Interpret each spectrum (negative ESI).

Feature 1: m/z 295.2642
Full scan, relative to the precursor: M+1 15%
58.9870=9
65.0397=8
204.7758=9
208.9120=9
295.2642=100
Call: Ion formula probably C19H35O2-. This scan alone may not settle the call. Eluted at 1782 s. CE 30.

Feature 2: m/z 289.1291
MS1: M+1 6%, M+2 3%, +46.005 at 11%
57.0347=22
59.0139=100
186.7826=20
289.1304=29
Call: Ion formula probably C13H21O7-. Estimated probability 0.72. Eluted at 1782 s. CE 30.
Peak assignments: 289.1304 precursor | 59.0139 C2H3O2- | 57.0347 C3H5O-

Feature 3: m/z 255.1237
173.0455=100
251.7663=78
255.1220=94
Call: Composition C13H19O5-; not identified further. This scan alone may not settle the call. Estimated probability 0.97. The spectrum may be mixed. Eluted at 1782 s. CE 30.
Peak assignments: 255.1220 precursor | 173.0455 C7H9O5- (loss of C6H10)

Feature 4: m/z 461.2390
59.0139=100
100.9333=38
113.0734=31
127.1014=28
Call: Composition C22H37O10-; not identified further. This scan alone may not settle the call. Estimated probability 0.98. The spectrum may be mixed. Eluted at 1783 s. CE 30.
Peak assignments: 59.0139 C2H3O2-

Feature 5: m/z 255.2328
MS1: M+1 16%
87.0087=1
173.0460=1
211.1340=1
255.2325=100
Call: Ion formula probably C16H31O2-. This scan alone may not settle the call. Eluted at 1783 s. CE 30.

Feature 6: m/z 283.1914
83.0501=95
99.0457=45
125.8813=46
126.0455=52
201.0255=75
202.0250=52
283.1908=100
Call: Ion formula probably C16H27O4-. This scan alone may not settle the call. The spectrum may be mixed. Eluted at 1783 s. CE 30.

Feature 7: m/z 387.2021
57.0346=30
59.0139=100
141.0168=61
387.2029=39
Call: Ion formula probably C19H31O8-. This scan alone may not settle the call. Estimated probability 0.78. The spectrum may be mixed. Eluted at 1784 s. CE 30.
Peak assignments: 387.2029 precursor | 59.0139 C2H3O2- | 57.0346 C3H5O-

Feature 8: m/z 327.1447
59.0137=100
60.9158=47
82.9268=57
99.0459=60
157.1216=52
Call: Ion formula probably C16H23O7-. This scan alone may not settle the call. Estimated probability 0.71. The spectrum may be mixed. Eluted at 1784 s. CE 30.
Peak assignments: 99.0459 C5H7O2- | 59.0137 C2H3O2-

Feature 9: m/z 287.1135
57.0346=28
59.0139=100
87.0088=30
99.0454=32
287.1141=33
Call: Ion formula probably C13H19O7-. Estimated probability 0.56. The spectrum may be mixed. Eluted at 1782 s. CE 30.
Peak assignments: 287.1141 precursor | 99.0454 C5H7O2- (loss of C8H12O5) | 87.0088 C3H3O3- | 59.0139 C2H3O2- | 57.0346 C3H5O-

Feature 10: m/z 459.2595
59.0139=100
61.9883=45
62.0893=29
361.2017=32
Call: Ion formula probably C23H39O9-. Estimated probability 0.54. The spectrum may be mixed. Eluted at 1784 s. CE 30.
Peak assignments: 361.2017 C21H29O5- (loss of C2H10O4) | 59.0139 C2H3O2-

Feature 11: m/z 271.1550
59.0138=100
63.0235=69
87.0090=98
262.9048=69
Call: Ion formula probably C14H23O5-. Estimated probability 0.85. The spectrum may be mixed. Eluted at 1783 s. CE 30.
Peak assignments: 87.0090 C3H3O3- (loss of C11H20O2) | 63.0235 C5H3- | 59.0138 C2H3O2-

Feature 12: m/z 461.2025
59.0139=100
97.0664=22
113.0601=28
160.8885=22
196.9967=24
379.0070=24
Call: Ion formula probably C21H33O11-. Estimated probability 0.60. The spectrum may be mixed. Eluted at 1782 s. CE 30.
Peak assignments: 113.0601 C6H9O2- | 97.0664 C6H9O- | 59.0139 C2H3O2-

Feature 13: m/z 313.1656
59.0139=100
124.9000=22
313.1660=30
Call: Ion formula probably C16H25O6-. This scan alone may not settle the call. Estimated probability 0.89. The spectrum may be mixed. Eluted at 1784 s. CE 30.
Peak assignments: 313.1660 precursor | 59.0139 C2H3O2-

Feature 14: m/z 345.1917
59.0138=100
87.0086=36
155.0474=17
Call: Composition C17H29O7-; not identified further. This scan alone may not settle the call. Estimated probability 0.96. The spectrum may be mixed. Eluted at 1783 s. CE 30.
Peak assignments: 87.0086 C3H3O3- | 59.0138 C2H3O2-

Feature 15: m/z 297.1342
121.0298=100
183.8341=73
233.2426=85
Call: Ion formula probably C15H21O6-. The spectrum may be mixed. Eluted at 1784 s. CE 30.

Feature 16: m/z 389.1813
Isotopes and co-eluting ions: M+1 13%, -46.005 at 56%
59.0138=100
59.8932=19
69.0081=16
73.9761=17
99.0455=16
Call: Ion formula probably C18H29O9-. Estimated probability 0.89. Eluted at 1784 s. CE 30.
Peak assignments: 99.0455 C5H7O2- | 59.0138 C2H3O2-

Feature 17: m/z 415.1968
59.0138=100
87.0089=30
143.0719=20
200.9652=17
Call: Ion formula probably C20H31O9-. Estimated probability 0.71. The spectrum may be mixed. Eluted at 1782 s. CE 30.
Peak assignments: 143.0719 C7H11O3- | 87.0089 C3H3O3- | 59.0138 C2H3O2-

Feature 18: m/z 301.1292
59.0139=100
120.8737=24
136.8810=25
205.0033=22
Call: Composition C14H21O7-; not identified further. This scan alone may not settle the call. Estimated probability 0.96. The spectrum may be mixed. Eluted at 1784 s. CE 30.
Peak assignments: 59.0139 C2H3O2-

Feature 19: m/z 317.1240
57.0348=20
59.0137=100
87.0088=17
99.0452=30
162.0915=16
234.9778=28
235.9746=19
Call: Composition C14H21O8-; not identified further. This scan alone may not settle the call. Estimated probability 0.96. The spectrum may be mixed. Eluted at 1782 s. CE 30.
Peak assignments: 99.0452 C5H7O2- | 87.0088 C3H3O3- | 59.0137 C2H3O2- | 57.0348 C3H5O-

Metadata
Sample origin: Caenorhabditis elegans
Mass spectrometer: Thermo Orbitrap ID-X Tribrid
Sample: method: negative mode lipidomics, C18; time: day 1 adult; genotype: wild type; material: whole worms (day 1 adults); medium: NGM plates with OP50, 51 mM NaCl; sample source: C.Elegans tissue
Title: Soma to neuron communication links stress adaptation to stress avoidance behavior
